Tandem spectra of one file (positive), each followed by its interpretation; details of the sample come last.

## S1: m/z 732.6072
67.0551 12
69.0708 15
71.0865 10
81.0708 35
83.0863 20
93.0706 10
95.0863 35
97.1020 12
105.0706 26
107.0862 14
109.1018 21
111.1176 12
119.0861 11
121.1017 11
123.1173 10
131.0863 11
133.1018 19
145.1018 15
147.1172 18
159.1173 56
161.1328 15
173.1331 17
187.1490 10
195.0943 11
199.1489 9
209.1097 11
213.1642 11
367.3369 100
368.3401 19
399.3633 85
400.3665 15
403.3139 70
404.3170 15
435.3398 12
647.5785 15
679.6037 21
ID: By mass alone: 133.1018 C10H13+, 131.0863 C10H11+, 121.1017 C9H13+, 119.0861 C9H11+, 111.1176 C8H15+, 109.1018 C8H13+, 107.0862 C8H11+, 105.0706 C8H9+, 97.1020 C7H13+, 95.0863 C7H11+, 93.0706 C7H9+, 83.0863 C6H11+, 81.0708 C6H9+, 71.0865 C5H11+, 69.0708 C5H9+, 67.0551 C5H7+. Retention 16.6 min.

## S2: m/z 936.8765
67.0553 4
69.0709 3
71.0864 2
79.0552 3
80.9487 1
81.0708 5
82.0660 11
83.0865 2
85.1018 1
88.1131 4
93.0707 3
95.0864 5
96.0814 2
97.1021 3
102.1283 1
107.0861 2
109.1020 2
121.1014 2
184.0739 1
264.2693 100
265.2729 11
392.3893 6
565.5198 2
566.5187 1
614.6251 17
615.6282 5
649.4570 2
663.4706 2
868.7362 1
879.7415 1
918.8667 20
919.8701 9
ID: Neutral losses: H2O to 918.8667. By mass alone: 82.0660 C5H8N+, 81.0708 C6H9+. Retention 16.6 min.

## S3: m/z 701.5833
57.0708 2
67.0550 4
69.0708 5 C5H9+
71.0862 3
77.9551 4
79.0552 2
81.0709 9 C6H9+
83.0864 6 C6H11+
93.0706 3
95.0863 10 C7H11+
97.1020 3
105.0704 4 C8H9+
107.0863 4 C8H11+
109.1018 7 C8H13+
111.1178 1
119.0861 4
121.1016 4
123.1174 4
131.0863 1
133.1017 6 C10H13+
135.1175 3
145.1019 4
147.1178 5 C11H15+
149.1330 2
159.1171 13 C12H15+
161.1330 4 C12H17+
173.1332 4 C13H17+
175.1486 2
213.1652 3
303.2305 26 C18H32NaO2+
304.2340 3
367.3369 6
369.3529 1
399.3634 100
400.3666 19
701.5861 80 precursor
ID: Ion formula probably C46H78NaO3+. Confidence 0.52. Retention 16.7 min.

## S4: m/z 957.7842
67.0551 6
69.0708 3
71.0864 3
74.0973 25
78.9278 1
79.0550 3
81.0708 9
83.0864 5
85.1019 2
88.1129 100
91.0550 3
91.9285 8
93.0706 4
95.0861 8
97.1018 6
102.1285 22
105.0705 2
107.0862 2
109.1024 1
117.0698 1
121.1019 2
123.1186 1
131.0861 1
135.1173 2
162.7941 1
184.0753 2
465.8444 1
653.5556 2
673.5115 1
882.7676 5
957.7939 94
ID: The ion is C61H106NaO6+. This ion alone may not settle the call. Some main peaks are unassigned, so the spectrum may be mixed. Retention 16.7 min.

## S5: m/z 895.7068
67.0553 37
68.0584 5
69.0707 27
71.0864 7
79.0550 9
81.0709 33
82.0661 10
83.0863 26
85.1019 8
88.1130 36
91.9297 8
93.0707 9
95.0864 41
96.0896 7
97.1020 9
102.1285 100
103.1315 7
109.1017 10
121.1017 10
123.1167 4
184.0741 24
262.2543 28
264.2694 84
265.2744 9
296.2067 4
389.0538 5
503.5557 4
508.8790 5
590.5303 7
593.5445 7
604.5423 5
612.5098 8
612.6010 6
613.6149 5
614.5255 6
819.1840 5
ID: By mass alone: 109.1017 C8H13+, 102.1285 C6H16N+, 97.1020 C7H13+, 95.0864 C7H11+, 93.0707 C7H9+, 88.1130 C5H14N+, 85.1019 C6H13+, 83.0863 C6H11+, 82.0661 C5H8N+, 81.0709 C6H9+, 79.0550 C6H7+, 71.0864 C5H11+, 69.0707 C5H9+, 67.0553 C5H7+. Retention 16.6 min.

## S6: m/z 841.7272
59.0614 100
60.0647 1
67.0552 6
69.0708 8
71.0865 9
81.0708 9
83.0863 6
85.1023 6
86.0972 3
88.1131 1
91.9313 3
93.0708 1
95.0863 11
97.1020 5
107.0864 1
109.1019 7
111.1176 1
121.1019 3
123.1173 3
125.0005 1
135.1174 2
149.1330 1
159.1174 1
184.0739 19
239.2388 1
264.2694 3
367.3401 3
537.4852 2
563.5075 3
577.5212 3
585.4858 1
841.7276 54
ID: The ion is C52H98NaO6+. Some main peaks are unassigned, so the spectrum may be mixed. Retention 16.6 min.

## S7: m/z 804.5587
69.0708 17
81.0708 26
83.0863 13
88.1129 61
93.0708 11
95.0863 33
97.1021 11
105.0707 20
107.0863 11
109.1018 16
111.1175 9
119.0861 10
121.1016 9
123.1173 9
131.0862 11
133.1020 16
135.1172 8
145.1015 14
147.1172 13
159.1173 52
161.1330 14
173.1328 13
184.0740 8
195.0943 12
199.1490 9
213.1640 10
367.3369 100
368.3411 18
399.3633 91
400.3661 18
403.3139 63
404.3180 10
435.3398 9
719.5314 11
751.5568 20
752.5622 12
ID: By mass alone: 133.1020 C10H13+, 131.0862 C10H11+, 119.0861 C9H11+, 111.1175 C8H15+, 109.1018 C8H13+, 107.0863 C8H11+, 105.0707 C8H9+, 97.1021 C7H13+, 95.0863 C7H11+, 93.0708 C7H9+, 88.1129 C5H14N+, 83.0863 C6H11+, 81.0708 C6H9+, 69.0708 C5H9+. Retention 16.7 min.

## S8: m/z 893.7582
67.0552 10 C5H7+
69.0709 8 C5H9+
71.0866 4 C5H11+
74.0973 5
79.0550 3 C6H7+
81.0708 13 C6H9+
83.0863 8 C6H11+
85.1020 3 C6H13+
88.1130 16
91.9269 1
91.9332 4
93.0708 4 C7H9+
95.0864 14 C7H11+
96.0898 1
97.1019 5 C7H13+
102.1285 18
107.0864 2 C8H11+
109.1020 7 C8H13+
111.1177 1 C8H15+
121.1021 5 C9H13+
123.1174 2 C9H15+
135.1174 4 C10H15+
184.0747 3
264.2697 5
265.2531 1
577.5215 1
589.5219 5
591.5350 3
592.5397 1
601.5223 1
611.5017 3 C38H68NaO4+
612.5075 1
613.5193 1
623.5044 3 C39H68NaO4+
625.5237 1
893.7591 100 precursor
ID: The ion is C56H102NaO6+. Likely class: Glycerolipids. Confidence 0.94. Retention 16.6 min.

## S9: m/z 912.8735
67.0552 4 C5H7+
69.0708 2
71.0865 1
79.0552 3
81.0708 4
82.0660 11 C5H8N+
83.0863 2
85.1022 1
93.0707 4
95.0864 4
96.0816 2
97.1020 1
107.0865 2
109.1019 1
121.1019 2
135.1174 1
262.2536 14 C18H32N+
263.2577 2
264.2692 100 C18H34N+
265.2729 10
368.3911 1
392.3899 6 C26H50NO+
612.6119 3
614.6250 15 C42H80NO+
615.6288 5
632.6367 1
894.8662 18 C60H112NO3+ loss of H2O
895.8692 9
ID: Ion formula probably C60H114NO4+. Confidence 0.59. Retention 16.7 min.

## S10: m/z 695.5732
57.0707 1
67.0550 1 C5H7+
69.0707 2 C5H9+
81.0708 4 C6H9+
83.0863 2 C6H11+
91.0549 1
91.9291 1
93.0707 1 C7H9+
95.0864 5 C7H11+
97.1016 1 C7H13+
105.0706 3 C8H9+
107.0862 2 C8H11+
109.1020 3 C8H13+
111.1177 1 C8H15+
119.0862 2 C9H11+
121.1018 2 C9H13+
123.1177 2 C9H15+
133.1021 2 C10H13+
135.1175 2 C10H15+
145.1013 1
147.1174 5 C11H15+
149.1333 2 C11H17+
159.1173 4 C12H15+
161.1329 4 C12H17+
163.1490 1
173.1333 2 C13H17+
175.1492 2 C13H19+
187.1484 1
327.2306 19 C20H32NaO2+
328.2348 2
367.3373 7
369.3512 2
399.3638 19
647.5788 2
679.6057 1
695.5757 100 precursor
ID: A weak lead: CE 20:4, C47H76O2, [M+Na]+. Confidence 0.63. Retention 16.7 min.

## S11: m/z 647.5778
67.0551 29 C5H7+
69.0708 22 C5H9+
71.0862 12 C5H11+
79.0550 17 C6H7+
81.0708 100 C6H9+
83.0863 28 C6H11+
91.0548 14 C7H7+
91.9297 13
93.0706 33 C7H9+
95.0863 82 C7H11+
97.1018 23 C7H13+
105.0705 30 C8H9+
107.0863 37 C8H11+
109.1018 43 C8H13+
111.1174 14 C8H15+
119.0860 30 C9H11+
121.1019 35 C9H13+
123.1175 21 C9H15+
131.0862 28 C10H11+
133.1017 29 C10H13+
135.1174 21 C10H15+
145.1016 19 C11H13+
147.1174 35 C11H15+
149.1327 24 C11H17+
159.1174 47 C12H15+
161.1328 47 C12H17+
163.1481 14 C12H19+
173.1330 20 C13H17+
175.1486 17 C13H19+
187.1487 12 C14H19+
359.2932 23
367.3370 98 C27H43+
368.3405 22
369.3530 49 C27H45+
371.2967 13 C25H39O2+
647.5775 92 precursor
ID: Likely the lipid CE 18:3 (C45H74O2, [M+H]+). Confidence 0.78. Retention 16.7 min.

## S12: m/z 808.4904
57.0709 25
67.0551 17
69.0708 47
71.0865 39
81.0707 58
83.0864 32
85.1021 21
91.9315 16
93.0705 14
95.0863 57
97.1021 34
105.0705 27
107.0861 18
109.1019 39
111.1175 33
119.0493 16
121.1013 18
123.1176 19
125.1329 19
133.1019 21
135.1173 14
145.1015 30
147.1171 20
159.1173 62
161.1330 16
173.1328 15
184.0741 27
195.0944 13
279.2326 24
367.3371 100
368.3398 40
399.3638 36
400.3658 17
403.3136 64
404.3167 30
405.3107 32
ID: By mass alone: 133.1019 C10H13+, 125.1329 C9H17+, 123.1176 C9H15+, 111.1175 C8H15+, 109.1019 C8H13+, 107.0861 C8H11+, 105.0705 C8H9+, 97.1021 C7H13+, 95.0863 C7H11+, 93.0705 C7H9+, 85.1021 C6H13+, 83.0864 C6H11+, 81.0707 C6H9+, 71.0865 C5H11+, 69.0708 C5H9+, 67.0551 C5H7+, 57.0709 C4H9+. Retention 16.7 min.

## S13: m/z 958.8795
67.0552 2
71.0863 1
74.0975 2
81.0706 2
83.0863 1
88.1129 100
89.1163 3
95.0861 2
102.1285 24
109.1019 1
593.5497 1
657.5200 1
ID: Ion formula probably C61H116NO6+. This scan alone may not settle the call. Confidence 0.81. Retention 16.6 min.

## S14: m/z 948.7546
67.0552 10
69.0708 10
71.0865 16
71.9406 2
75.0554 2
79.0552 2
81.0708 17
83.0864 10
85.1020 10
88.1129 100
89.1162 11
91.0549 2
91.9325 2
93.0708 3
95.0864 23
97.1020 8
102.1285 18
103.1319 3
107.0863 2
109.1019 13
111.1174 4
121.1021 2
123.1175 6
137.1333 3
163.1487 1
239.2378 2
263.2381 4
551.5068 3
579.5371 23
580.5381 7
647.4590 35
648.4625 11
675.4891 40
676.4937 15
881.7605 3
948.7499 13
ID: By mass alone: 123.1175 C9H15+, 109.1019 C8H13+, 102.1285 C6H16N+, 97.1020 C7H13+, 95.0864 C7H11+, 88.1129 C5H14N+, 85.1020 C6H13+, 83.0864 C6H11+, 81.0708 C6H9+, 71.0865 C5H11+, 69.0708 C5H9+, 67.0552 C5H7+. Retention 16.7 min.

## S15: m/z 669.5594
57.0707 1 C4H9+
67.0551 2 C5H7+
69.0707 1 C5H9+
71.0862 1 C5H11+
81.0707 3 C6H9+
83.0863 1
91.9322 3
93.0707 1 C7H9+
95.0864 4 C7H11+
97.1020 1 C7H13+
105.0707 1 C8H9+
107.0861 1 C8H11+
109.1018 2 C8H13+
119.0860 1 C9H11+
121.1017 1 C9H13+
123.1175 1
133.1017 1
135.1172 3 C10H15+
147.1172 3 C11H15+
149.1333 2 C11H17+
161.1327 3 C12H17+
175.1483 1
215.1804 1
301.2149 16 C18H30NaO2+
302.2188 2
369.3531 1
669.5601 100 precursor
ID: A weak lead: CE 18:3, C45H74O2, [M+Na]+. Confidence 0.54. Retention 16.6 min.

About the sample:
Organism or sample type: Homo sapiens
MS platform: Q-Exactive
Preparation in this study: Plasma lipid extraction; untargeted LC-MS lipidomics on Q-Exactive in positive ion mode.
Sample metadata: clinical group: normal control; material: plasma; method: positive mode LC-MS, Q-Exactive
Project: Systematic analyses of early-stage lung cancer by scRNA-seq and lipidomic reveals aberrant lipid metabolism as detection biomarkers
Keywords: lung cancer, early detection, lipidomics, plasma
